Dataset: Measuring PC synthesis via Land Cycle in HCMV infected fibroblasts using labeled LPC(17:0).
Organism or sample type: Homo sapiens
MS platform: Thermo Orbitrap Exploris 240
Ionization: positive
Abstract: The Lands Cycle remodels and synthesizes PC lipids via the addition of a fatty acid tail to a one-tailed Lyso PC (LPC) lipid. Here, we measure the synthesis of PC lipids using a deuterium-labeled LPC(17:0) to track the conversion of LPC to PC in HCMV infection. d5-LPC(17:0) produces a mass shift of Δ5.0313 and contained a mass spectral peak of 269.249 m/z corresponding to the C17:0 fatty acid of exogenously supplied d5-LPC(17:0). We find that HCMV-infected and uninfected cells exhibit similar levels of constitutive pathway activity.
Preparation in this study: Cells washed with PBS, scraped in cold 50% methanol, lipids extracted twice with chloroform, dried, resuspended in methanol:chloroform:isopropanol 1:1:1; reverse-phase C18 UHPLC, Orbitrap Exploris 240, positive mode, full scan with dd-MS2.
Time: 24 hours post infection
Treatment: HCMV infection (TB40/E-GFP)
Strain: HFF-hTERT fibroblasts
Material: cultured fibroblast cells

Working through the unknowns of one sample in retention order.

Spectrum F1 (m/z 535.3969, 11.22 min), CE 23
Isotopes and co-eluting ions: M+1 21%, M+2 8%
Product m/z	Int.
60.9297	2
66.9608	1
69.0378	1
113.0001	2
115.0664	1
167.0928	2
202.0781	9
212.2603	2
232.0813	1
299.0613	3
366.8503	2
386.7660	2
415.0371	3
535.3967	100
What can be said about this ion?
Ion formula probably C30H56NaO6+. Another ion of the same compound would help confirm this.

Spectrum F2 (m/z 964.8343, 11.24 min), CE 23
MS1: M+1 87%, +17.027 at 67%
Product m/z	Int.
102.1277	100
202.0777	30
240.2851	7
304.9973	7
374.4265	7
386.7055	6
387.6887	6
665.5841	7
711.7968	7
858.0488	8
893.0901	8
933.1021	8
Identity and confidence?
Ion formula probably C62H110NO6+. A better scan would help confirm this.

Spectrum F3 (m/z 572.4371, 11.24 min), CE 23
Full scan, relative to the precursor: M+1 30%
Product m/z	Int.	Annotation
85.1013	26	C6H13+
89.0598	87	C4H9O2+
133.0859	67	C6H13O3+
177.1121	39	C8H17O4+
202.0777	100
229.2161	30	C14H29O2+
268.7811	22
309.9582	22
364.1397	24
555.4117	55	C28H59O10+ loss of NH3
572.4351	24	C28H62NO10+ (precursor)
Annotation?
The ion is C28H62NO10+. Likely class: Organooxygen compounds.

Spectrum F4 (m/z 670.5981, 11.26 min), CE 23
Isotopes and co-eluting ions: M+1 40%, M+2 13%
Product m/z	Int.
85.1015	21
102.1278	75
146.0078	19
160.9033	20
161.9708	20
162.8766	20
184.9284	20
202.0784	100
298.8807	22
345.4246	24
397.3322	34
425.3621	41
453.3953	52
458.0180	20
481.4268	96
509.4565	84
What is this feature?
The ion is C40H80NO6+.

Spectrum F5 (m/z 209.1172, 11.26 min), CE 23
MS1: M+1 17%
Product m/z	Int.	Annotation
135.0804	84	C9H11O+ loss of C3H6O2
149.0233	3
202.0776	4
209.1171	100	C12H17O3+ (precursor)
What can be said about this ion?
Likely formula C12H16O3 ([M+H]+, ion C12H17O3+).

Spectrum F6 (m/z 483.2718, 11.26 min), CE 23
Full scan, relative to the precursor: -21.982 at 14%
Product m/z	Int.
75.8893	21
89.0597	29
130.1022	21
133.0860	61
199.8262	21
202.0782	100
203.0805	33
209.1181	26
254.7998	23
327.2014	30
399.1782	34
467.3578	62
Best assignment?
Formula: undetermined. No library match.

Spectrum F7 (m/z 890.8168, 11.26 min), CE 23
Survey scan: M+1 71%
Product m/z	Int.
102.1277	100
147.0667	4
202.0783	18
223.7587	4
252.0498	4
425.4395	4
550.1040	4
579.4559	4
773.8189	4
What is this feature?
Ion formula probably C56H108NO6+.

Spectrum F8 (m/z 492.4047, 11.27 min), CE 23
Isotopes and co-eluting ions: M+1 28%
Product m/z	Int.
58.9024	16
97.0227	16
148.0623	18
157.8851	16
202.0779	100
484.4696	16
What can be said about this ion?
Ion formula probably C30H54NO4+. A better scan would help confirm this.

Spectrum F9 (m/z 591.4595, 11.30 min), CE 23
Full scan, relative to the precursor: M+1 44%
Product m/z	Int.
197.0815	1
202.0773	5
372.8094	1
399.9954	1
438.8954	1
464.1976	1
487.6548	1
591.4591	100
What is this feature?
The ion is C34H64NaO6+. Another ion of the same compound would help confirm this.

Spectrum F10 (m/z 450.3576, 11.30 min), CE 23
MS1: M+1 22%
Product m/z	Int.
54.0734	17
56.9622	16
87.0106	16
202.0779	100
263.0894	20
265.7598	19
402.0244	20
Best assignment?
Ion formula probably C27H48NO4+. A better scan would help confirm this.

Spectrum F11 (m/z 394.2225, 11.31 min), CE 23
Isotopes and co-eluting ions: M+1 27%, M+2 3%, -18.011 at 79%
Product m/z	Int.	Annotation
51.9115	23
190.1811	25	C10H24NO2+
199.8693	22
202.0780	100
209.1174	32	C12H17O3+ loss of C9H15NO3
242.9558	27
391.1816	22
Identity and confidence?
Ion formula probably C21H32NO6+. A better scan would help confirm this.

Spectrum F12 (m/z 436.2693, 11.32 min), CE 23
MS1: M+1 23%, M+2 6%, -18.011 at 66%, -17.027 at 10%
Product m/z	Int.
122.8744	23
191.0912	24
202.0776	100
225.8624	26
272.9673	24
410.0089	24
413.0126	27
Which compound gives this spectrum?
Ion formula probably C24H38NO6+. Some main peaks are unassigned, so the spectrum may be mixed.

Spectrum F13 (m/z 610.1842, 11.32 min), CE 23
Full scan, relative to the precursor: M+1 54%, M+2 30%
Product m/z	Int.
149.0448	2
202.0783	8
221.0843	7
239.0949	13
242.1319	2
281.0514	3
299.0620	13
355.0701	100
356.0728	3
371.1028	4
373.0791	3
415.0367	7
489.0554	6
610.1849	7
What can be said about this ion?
Likely siloxane background ion.

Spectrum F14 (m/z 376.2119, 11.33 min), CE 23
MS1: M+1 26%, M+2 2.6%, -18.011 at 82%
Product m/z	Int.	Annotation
146.9584	28
202.0778	100
203.9924	28
209.1176	33	C12H17O3+ loss of C9H13NO2
240.2419	28
274.0750	28
376.2135	60	C21H30NO5+ (precursor)
Which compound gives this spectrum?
Ion formula probably C21H30NO5+. A better scan would help confirm this.

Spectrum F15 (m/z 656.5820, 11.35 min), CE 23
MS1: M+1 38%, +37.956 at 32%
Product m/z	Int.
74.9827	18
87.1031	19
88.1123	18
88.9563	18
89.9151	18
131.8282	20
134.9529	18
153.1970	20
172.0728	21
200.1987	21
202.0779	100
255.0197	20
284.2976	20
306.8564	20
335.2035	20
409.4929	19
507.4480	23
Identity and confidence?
Ion formula probably C39H78NO6+. A better scan would help confirm this.
